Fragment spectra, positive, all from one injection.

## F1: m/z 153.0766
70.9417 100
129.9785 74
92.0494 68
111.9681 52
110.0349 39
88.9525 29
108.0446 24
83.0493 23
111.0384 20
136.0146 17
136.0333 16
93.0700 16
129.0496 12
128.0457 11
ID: Ion formula C6H9N4O+; adduct and structure open. This scan alone may not settle the call. Retention time: 1.0 min.

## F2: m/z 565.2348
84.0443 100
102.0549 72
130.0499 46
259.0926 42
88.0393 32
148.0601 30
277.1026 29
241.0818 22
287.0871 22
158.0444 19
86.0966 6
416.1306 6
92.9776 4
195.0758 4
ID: Best ion formula, uncertain: C22H37N4O13+. Retention time: 1.1 min.
Peaks: 84.0443 C4H6NO+ | 86.0966 C5H12N+ | 88.0393 C3H6NO2+ | 102.0549 C4H8NO2+ | 130.0499 C5H8NO3+ | 148.0601 C5H10NO4+ | 158.0444 C6H8NO4+ | 195.0758 C9H11N2O3+ | 241.0818 C10H13N2O5+ | 259.0926 C10H15N2O6+ | 277.1026 C10H17N2O7+ | 287.0871 C11H15N2O7+ | 416.1306 C16H22N3O10+

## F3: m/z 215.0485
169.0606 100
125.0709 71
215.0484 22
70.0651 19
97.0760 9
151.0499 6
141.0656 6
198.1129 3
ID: Best ion formula, uncertain: C8H11N2O3S+. Retention time: 1.2 min.
Peaks: 70.0651 C4H8N+ | 97.0760 C5H9N2+ | 125.0709 C6H9N2O+ | 141.0656 C6H9N2O2+ | 151.0499 C7H7N2O2+ | 169.0606 C7H9N2O3+ | 215.0484 C8H11N2O3S+ precursor

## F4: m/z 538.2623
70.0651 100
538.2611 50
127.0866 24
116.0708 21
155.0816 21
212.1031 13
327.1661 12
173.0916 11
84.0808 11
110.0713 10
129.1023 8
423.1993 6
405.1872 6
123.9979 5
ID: By mass alone: 173.0916 C7H13N2O3+, 155.0816 C7H11N2O2+, 127.0866 C6H11N2O+, 116.0708 C5H10NO2+, 110.0713 C5H8N3+, 84.0808 C5H10N+, 70.0651 C4H8N+. Formula: undetermined. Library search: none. Retention time: 3.1 min.

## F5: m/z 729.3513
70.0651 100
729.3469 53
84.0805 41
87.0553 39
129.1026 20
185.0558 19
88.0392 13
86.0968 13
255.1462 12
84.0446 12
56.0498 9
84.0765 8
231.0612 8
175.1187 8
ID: By mass alone: 88.0392 C3H6NO2+, 87.0553 C3H7N2O+, 86.0968 C5H12N+, 84.0805 C5H10N+, 84.0446 C4H6NO+, 70.0651 C4H8N+, 56.0498 C3H6N+. Formula: undetermined. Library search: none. Retention time: 3.1 min.

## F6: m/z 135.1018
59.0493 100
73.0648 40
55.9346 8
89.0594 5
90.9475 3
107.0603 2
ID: Likely Diglyme, COCCOCCOC (C6H14O3, [M+H]+). Likely class: Organooxygen compounds. Retention time: 3.3 min.
Ranked candidates for C6H14O3 [M+H]+: Diglyme, COCCOCCOC, p=0.73 | not listed, p=0.27
Peaks: 59.0493 C3H7O+ | 73.0648 C4H9O+ | 89.0594 C4H9O2+

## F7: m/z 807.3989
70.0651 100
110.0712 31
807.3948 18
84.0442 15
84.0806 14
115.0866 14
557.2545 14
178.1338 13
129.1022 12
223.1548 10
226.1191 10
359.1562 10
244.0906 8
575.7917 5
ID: By mass alone: 115.0866 C5H11N2O+, 110.0712 C5H8N3+, 84.0806 C5H10N+, 84.0442 C4H6NO+, 70.0651 C4H8N+. Formula: undetermined. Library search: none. Retention time: 3.3 min.

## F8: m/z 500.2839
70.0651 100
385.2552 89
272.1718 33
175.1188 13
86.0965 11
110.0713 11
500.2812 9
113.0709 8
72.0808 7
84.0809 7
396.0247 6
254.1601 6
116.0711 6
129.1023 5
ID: Ion C21H38N7O7+, likely [M+H]+ of C21H37N7O7; structure open. This scan alone may not settle the call. Retention time: 3.3 min.
Peaks: 70.0651 C4H8N+ | 72.0808 C4H10N+ | 84.0809 C5H10N+ | 86.0965 C5H12N+ | 110.0713 C5H8N3+ | 113.0709 C5H9N2O+ | 116.0711 C5H10NO2+ | 175.1188 C6H15N4O2+ | 272.1718 C11H22N5O3+ | 385.2552 C17H33N6O4+ | 500.2812 C21H38N7O7+ precursor

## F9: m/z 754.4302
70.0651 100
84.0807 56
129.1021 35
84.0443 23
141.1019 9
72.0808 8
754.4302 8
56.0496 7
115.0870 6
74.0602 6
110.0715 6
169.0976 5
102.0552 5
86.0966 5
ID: By mass alone: 169.0976 C8H13N2O2+, 141.1019 C7H13N2O+, 115.0870 C5H11N2O+, 110.0715 C5H8N3+, 84.0807 C5H10N+, 84.0443 C4H6NO+, 74.0602 C3H8NO+, 72.0808 C4H10N+, 70.0651 C4H8N+, 56.0496 C3H6N+. Formula: undetermined. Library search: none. Retention time: 3.4 min.

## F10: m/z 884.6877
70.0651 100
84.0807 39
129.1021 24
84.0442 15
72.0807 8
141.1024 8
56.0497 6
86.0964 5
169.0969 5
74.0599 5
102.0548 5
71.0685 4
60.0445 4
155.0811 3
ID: By mass alone: 169.0969 C8H13N2O2+, 141.1024 C7H13N2O+, 86.0964 C5H12N+, 84.0807 C5H10N+, 84.0442 C4H6NO+, 72.0807 C4H10N+, 70.0651 C4H8N+, 56.0497 C3H6N+. Formula: undetermined. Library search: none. Retention time: 3.6 min.

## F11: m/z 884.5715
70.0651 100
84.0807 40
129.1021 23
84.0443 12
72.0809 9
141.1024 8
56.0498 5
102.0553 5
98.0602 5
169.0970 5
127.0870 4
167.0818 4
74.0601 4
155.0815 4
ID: By mass alone: 169.0970 C8H13N2O2+, 141.1024 C7H13N2O+, 102.0553 C4H8NO2+, 98.0602 C5H8NO+, 84.0807 C5H10N+, 84.0443 C4H6NO+, 72.0809 C4H10N+, 70.0651 C4H8N+, 56.0498 C3H6N+. Formula: undetermined. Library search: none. Retention time: 3.6 min.

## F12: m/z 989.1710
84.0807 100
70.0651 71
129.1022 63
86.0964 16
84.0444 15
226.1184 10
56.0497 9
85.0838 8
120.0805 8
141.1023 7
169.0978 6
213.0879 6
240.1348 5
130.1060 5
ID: By mass alone: 141.1023 C7H13N2O+, 86.0964 C5H12N+, 84.0807 C5H10N+, 84.0444 C4H6NO+, 70.0651 C4H8N+, 56.0497 C3H6N+. Formula: undetermined. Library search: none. Retention time: 3.6 min.

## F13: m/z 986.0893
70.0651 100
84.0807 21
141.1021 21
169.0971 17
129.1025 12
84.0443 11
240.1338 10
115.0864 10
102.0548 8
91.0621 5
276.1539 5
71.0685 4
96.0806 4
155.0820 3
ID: By mass alone: 169.0971 C8H13N2O2+, 141.1021 C7H13N2O+, 115.0864 C5H11N2O+, 102.0548 C4H8NO2+, 84.0807 C5H10N+, 84.0443 C4H6NO+, 70.0651 C4H8N+. Formula: undetermined. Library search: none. Retention time: 3.6 min.

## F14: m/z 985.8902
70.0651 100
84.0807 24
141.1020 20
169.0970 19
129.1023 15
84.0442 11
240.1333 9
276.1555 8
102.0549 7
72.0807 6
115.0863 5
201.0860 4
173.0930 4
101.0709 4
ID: By mass alone: 169.0970 C8H13N2O2+, 141.1020 C7H13N2O+, 115.0863 C5H11N2O+, 102.0549 C4H8NO2+, 84.0807 C5H10N+, 84.0442 C4H6NO+, 72.0807 C4H10N+, 70.0651 C4H8N+. Formula: undetermined. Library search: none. Retention time: 3.6 min.

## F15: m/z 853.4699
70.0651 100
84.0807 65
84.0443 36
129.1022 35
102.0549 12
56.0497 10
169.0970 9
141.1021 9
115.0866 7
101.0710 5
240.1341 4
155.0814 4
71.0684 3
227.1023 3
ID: By mass alone: 169.0970 C8H13N2O2+, 141.1021 C7H13N2O+, 115.0866 C5H11N2O+, 102.0549 C4H8NO2+, 101.0710 C4H9N2O+, 84.0807 C5H10N+, 84.0443 C4H6NO+, 70.0651 C4H8N+, 56.0497 C3H6N+. Formula: undetermined. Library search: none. Retention time: 3.7 min.

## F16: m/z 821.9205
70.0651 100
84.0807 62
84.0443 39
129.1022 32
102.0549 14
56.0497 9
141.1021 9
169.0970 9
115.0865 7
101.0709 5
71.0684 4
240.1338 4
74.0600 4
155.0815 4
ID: By mass alone: 169.0970 C8H13N2O2+, 141.1021 C7H13N2O+, 115.0865 C5H11N2O+, 102.0549 C4H8NO2+, 101.0709 C4H9N2O+, 84.0807 C5H10N+, 84.0443 C4H6NO+, 70.0651 C4H8N+, 56.0497 C3H6N+. Formula: undetermined. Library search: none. Retention time: 3.7 min.

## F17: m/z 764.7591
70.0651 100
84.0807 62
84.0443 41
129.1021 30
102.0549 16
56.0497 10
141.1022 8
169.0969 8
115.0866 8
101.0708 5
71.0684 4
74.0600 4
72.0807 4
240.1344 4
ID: By mass alone: 169.0969 C8H13N2O2+, 141.1022 C7H13N2O+, 115.0866 C5H11N2O+, 102.0549 C4H8NO2+, 101.0708 C4H9N2O+, 84.0807 C5H10N+, 84.0443 C4H6NO+, 70.0651 C4H8N+, 56.0497 C3H6N+. Formula: undetermined. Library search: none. Retention time: 3.7 min.

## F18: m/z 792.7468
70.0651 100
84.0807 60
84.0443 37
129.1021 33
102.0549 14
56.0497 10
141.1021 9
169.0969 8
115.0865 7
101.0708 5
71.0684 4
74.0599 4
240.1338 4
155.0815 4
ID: By mass alone: 169.0969 C8H13N2O2+, 141.1021 C7H13N2O+, 115.0865 C5H11N2O+, 102.0549 C4H8NO2+, 101.0708 C4H9N2O+, 84.0807 C5H10N+, 84.0443 C4H6NO+, 70.0651 C4H8N+, 56.0497 C3H6N+. Formula: undetermined. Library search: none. Retention time: 3.7 min.

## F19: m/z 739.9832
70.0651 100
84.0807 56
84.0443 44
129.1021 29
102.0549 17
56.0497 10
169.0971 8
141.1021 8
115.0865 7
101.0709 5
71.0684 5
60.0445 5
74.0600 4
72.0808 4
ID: By mass alone: 169.0971 C8H13N2O2+, 141.1021 C7H13N2O+, 115.0865 C5H11N2O+, 102.0549 C4H8NO2+, 101.0709 C4H9N2O+, 84.0807 C5H10N+, 84.0443 C4H6NO+, 70.0651 C4H8N+, 56.0497 C3H6N+. Formula: undetermined. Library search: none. Retention time: 3.7 min.

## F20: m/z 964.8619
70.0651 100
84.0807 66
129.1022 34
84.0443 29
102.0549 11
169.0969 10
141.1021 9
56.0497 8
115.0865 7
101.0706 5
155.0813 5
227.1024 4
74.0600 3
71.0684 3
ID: By mass alone: 169.0969 C8H13N2O2+, 141.1021 C7H13N2O+, 115.0865 C5H11N2O+, 102.0549 C4H8NO2+, 84.0807 C5H10N+, 84.0443 C4H6NO+, 70.0651 C4H8N+, 56.0497 C3H6N+. Formula: undetermined. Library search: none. Retention time: 3.7 min.

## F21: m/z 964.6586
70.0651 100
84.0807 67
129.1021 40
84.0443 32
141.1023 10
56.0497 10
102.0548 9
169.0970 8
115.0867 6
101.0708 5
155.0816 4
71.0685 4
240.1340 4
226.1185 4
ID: By mass alone: 169.0970 C8H13N2O2+, 141.1023 C7H13N2O+, 115.0867 C5H11N2O+, 102.0548 C4H8NO2+, 84.0807 C5H10N+, 84.0443 C4H6NO+, 70.0651 C4H8N+, 56.0497 C3H6N+. Formula: undetermined. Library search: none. Retention time: 3.7 min.

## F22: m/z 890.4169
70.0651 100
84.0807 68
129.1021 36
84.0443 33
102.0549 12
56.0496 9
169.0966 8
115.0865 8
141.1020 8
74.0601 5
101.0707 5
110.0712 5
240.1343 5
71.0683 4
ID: By mass alone: 141.1020 C7H13N2O+, 115.0865 C5H11N2O+, 102.0549 C4H8NO2+, 101.0707 C4H9N2O+, 84.0807 C5H10N+, 84.0443 C4H6NO+, 74.0601 C3H8NO+, 70.0651 C4H8N+, 56.0496 C3H6N+. Formula: undetermined. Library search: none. Retention time: 3.7 min.

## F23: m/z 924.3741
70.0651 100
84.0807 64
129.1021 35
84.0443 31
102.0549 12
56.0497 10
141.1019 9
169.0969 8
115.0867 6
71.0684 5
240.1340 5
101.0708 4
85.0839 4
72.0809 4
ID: By mass alone: 169.0969 C8H13N2O2+, 141.1019 C7H13N2O+, 115.0867 C5H11N2O+, 102.0549 C4H8NO2+, 84.0807 C5H10N+, 84.0443 C4H6NO+, 70.0651 C4H8N+, 56.0497 C3H6N+. Formula: undetermined. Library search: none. Retention time: 3.8 min.

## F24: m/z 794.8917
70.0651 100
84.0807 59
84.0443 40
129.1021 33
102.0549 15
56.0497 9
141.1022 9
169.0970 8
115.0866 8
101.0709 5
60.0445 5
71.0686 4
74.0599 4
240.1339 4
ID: By mass alone: 169.0970 C8H13N2O2+, 141.1022 C7H13N2O+, 115.0866 C5H11N2O+, 102.0549 C4H8NO2+, 101.0709 C4H9N2O+, 84.0807 C5H10N+, 84.0443 C4H6NO+, 70.0651 C4H8N+, 56.0497 C3H6N+. Formula: undetermined. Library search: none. Retention time: 3.8 min.

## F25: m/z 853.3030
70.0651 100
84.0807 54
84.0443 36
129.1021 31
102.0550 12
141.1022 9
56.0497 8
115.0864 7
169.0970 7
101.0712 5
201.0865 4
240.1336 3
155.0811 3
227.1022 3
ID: By mass alone: 169.0970 C8H13N2O2+, 141.1022 C7H13N2O+, 115.0864 C5H11N2O+, 102.0550 C4H8NO2+, 101.0712 C4H9N2O+, 84.0807 C5H10N+, 84.0443 C4H6NO+, 70.0651 C4H8N+, 56.0497 C3H6N+. Formula: undetermined. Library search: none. Retention time: 3.8 min.

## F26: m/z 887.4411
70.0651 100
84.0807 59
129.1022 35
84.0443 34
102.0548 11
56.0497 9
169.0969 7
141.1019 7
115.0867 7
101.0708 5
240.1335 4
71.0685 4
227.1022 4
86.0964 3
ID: By mass alone: 169.0969 C8H13N2O2+, 141.1019 C7H13N2O+, 115.0867 C5H11N2O+, 102.0548 C4H8NO2+, 101.0708 C4H9N2O+, 84.0807 C5H10N+, 84.0443 C4H6NO+, 70.0651 C4H8N+, 56.0497 C3H6N+. Formula: undetermined. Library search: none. Retention time: 3.8 min.

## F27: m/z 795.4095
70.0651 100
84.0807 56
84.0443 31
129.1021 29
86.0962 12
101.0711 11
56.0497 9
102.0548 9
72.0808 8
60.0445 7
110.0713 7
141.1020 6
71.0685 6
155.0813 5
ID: By mass alone: 155.0813 C7H11N2O2+, 141.1020 C7H13N2O+, 110.0713 C5H8N3+, 102.0548 C4H8NO2+, 101.0711 C4H9N2O+, 86.0962 C5H12N+, 84.0807 C5H10N+, 84.0443 C4H6NO+, 72.0808 C4H10N+, 70.0651 C4H8N+, 60.0445 C2H6NO+, 56.0497 C3H6N+. Formula: undetermined. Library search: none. Retention time: 3.8 min.

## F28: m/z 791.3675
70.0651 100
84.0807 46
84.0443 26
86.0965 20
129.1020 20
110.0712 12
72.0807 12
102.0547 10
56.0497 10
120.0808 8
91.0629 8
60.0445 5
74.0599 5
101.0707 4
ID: By mass alone: 110.0712 C5H8N3+, 102.0547 C4H8NO2+, 86.0965 C5H12N+, 84.0807 C5H10N+, 84.0443 C4H6NO+, 74.0599 C3H8NO+, 72.0807 C4H10N+, 70.0651 C4H8N+, 60.0445 C2H6NO+, 56.0497 C3H6N+. Formula: undetermined. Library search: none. Retention time: 3.9 min.

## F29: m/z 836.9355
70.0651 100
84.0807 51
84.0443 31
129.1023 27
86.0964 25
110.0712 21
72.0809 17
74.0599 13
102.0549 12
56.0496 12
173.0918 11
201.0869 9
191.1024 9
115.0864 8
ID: By mass alone: 173.0918 C7H13N2O3+, 115.0864 C5H11N2O+, 110.0712 C5H8N3+, 102.0549 C4H8NO2+, 86.0964 C5H12N+, 84.0807 C5H10N+, 84.0443 C4H6NO+, 74.0599 C3H8NO+, 72.0809 C4H10N+, 70.0651 C4H8N+, 56.0496 C3H6N+. Formula: undetermined. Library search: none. Retention time: 3.9 min.

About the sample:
Source: Mus musculus
MS platform: Q Exactive
Extract: 70% methanol
Title: BAAT knockout mouse metabolome
